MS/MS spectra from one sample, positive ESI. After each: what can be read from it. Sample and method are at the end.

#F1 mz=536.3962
+++ [>50%]:
205.1224 [C13H17O2+],165.0910 [C10H13O2+]
++ [10-50%]:
201.1642 [C15H21+],184.0743 [C9H12O4+•],159.1176 [C12H15+],140.0687,125.0963 [C8H13O+],119.0859 [C9H11+],109.1008 [C8H13+],81.0702 [C6H9+]
Identity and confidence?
C31H54NO6+; most likely C31H50O6 as [M+NH4]+. No structure assigned. A better scan would help confirm this. RT 278 s.

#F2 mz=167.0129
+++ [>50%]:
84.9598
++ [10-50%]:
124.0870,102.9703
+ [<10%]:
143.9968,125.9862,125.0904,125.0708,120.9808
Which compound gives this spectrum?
Likely calcium adduct ion: CaC5H7N2O2+. RT 288 s.

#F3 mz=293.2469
+++ [>50%]:
95.0856 [C7H11+],81.0701 [C6H9+],67.0546 [C5H7+]
++ [10-50%]:
293.2475 [C19H33O2+ (precursor)],151.1120 [C10H15O+],123.1168 [C9H15+],121.1011 [C9H13+],109.1011 [C8H13+],107.0856 [C8H11+],69.0701 [C5H9+]
Best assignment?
Tentatively the lipid FA 18:3 methyl ester (C19H32O2, [M+H]+). RT 289 s.

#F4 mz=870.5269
+++ [>50%]:
127.0390 [C6H7O3+]
++ [10-50%]:
413.2671 [C26H37O4+],247.0811 [C10H15O7+],231.0499 [C9H11O7+],187.0604 [C8H11O5+],145.0495 [C6H9O4+],109.0285 [C6H5O2+],105.0183 [C3H5O4+],97.0285 [C5H5O2+],85.0285 [C4H5O2+]
Identity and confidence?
Ion formula probably C45H76NO15+. A better scan would help confirm this. RT 282 s.

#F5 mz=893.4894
+++ [>50%]:
437.1935,423.3616 [C30H47O+],145.0494 [C6H9O4+]
++ [10-50%]:
405.3535 [C30H45+],201.1643 [C15H21+],189.1637 [C14H21+],141.0181 [C6H5O4+],127.0391 [C6H7O3+],119.0857 [C9H11+],109.1013 [C8H13+]
Annotation?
Ion formula probably C47H73O16+. RT 289 s.

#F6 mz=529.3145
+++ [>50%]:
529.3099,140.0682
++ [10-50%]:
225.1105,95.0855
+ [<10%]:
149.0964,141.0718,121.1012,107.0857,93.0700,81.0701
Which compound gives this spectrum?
By mass alone: 107.0857 C8H11+, 95.0855 C7H11+, 81.0701 C6H9+. RT 287 s.

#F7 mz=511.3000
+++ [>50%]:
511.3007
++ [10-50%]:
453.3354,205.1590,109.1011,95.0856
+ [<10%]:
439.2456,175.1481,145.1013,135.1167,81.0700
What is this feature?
By mass alone: 145.1013 C11H13+, 135.1167 C10H15+, 109.1011 C8H13+, 95.0856 C7H11+, 81.0700 C6H9+. Ranked ion formulas (unconfirmed): C26H43N2O8+, score 0.18; C24H48O9P+, score 0.10. RT 287 s.

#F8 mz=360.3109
+++ [>50%]:
109.1012 [C8H13+],95.0857 [C7H11+],81.0701 [C6H9+],67.0545 [C5H7+]
++ [10-50%]:
279.2310 [C18H31O2+],133.1011 [C10H13+],121.1010 [C9H13+],119.0858 [C9H11+],107.0855 [C8H11+],93.0700 [C7H9+]
Which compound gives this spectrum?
C20H42NO4+; most likely C20H38O4 as [M+NH4]+. No structure assigned. RT 280 s.

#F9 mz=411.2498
+++ [>50%]:
411.2504 [C24H36NaO4+ (precursor)]
+ [<10%]:
191.1788 [C14H23+],135.1165 [C10H15+],121.1011 [C9H13+],109.1009 [C8H13+],95.0853 [C7H11+],85.0284 [C4H5O2+],81.0699 [C6H9+],69.0701 [C5H9+],67.0545 [C5H7+]
Identity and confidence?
C24H36NaO4+; most likely C24H36O4 as [M+Na]+. No structure assigned. This ion alone may not settle the call. RT 289 s.

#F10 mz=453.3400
+++ [>50%]:
413.2662,121.1013 [C9H13+],95.0856 [C7H11+]
++ [10-50%]:
453.3420,201.1639 [C15H21+],159.1168 [C12H15+],145.1014 [C11H13+],119.0856 [C9H11+],109.1012 [C8H13+],107.0856 [C8H11+]
What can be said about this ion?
Ion formula C30H45O3+; adduct and structure open. RT 287 s.

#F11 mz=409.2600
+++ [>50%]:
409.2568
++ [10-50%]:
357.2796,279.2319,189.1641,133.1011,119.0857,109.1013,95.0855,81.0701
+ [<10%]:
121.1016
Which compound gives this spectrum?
By mass alone: 133.1011 C10H13+, 121.1016 C9H13+, 119.0857 C9H11+, 109.1013 C8H13+, 95.0855 C7H11+, 81.0701 C6H9+. RT 278 s.

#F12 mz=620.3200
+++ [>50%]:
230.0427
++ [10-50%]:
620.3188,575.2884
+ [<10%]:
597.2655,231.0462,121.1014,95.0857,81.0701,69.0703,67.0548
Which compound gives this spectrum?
By mass alone: 121.1014 C9H13+, 95.0857 C7H11+, 81.0701 C6H9+, 69.0703 C5H9+, 67.0548 C5H7+. RT 279 s.

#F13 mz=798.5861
+++ [>50%]:
391.2844 [C24H39O4+],373.2739 [C24H37O3+],309.2570 [C23H33+]
++ [10-50%]:
392.2879,374.2773,356.2670,355.2632 [C24H35O2+],337.2524 [C24H33O+],310.2606,145.1012 [C11H13+]
What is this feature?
Likely 12-Ketolithocholic acid, CC(CCC(=O)O)C1CCC2C3CCC4CC(O)CCC4(C)C3CC(=O)C12C or a close isomer (C24H38O4, [2M+NH4]+). This ion alone may not settle the call. RT 285 s.

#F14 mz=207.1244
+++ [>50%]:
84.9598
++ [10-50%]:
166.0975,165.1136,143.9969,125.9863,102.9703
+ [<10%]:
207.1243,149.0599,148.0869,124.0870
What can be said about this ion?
Ion formula probably C10H15N4O+. The call may need more than this one scan. Some main peaks are unassigned, so the spectrum may be mixed. RT 288 s.

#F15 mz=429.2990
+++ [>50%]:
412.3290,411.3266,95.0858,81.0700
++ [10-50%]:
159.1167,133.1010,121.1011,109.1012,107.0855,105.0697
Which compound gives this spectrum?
By mass alone: 159.1167 C12H15+, 133.1010 C10H13+, 121.1011 C9H13+, 109.1012 C8H13+, 107.0855 C8H11+, 105.0697 C8H9+, 95.0858 C7H11+, 81.0700 C6H9+. RT 279 s.

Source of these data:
Source: Mus musculus
Acquired on: Q Exactive
Preparation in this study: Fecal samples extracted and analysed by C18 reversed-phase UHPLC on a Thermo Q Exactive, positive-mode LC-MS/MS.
Treatment: control (no sleep disruption)
Latitude and longitude as deposited: 42.06 N, 87.67 W
Time: day 2 of sleep disruption
Strain: C57BL/6N
Method: C18 RP UHPLC, Q Exactive, positive mode
Medium: regular chow diet
Material: feces
Data set: ONR MouseStudy
Keywords: Sleep Disruption
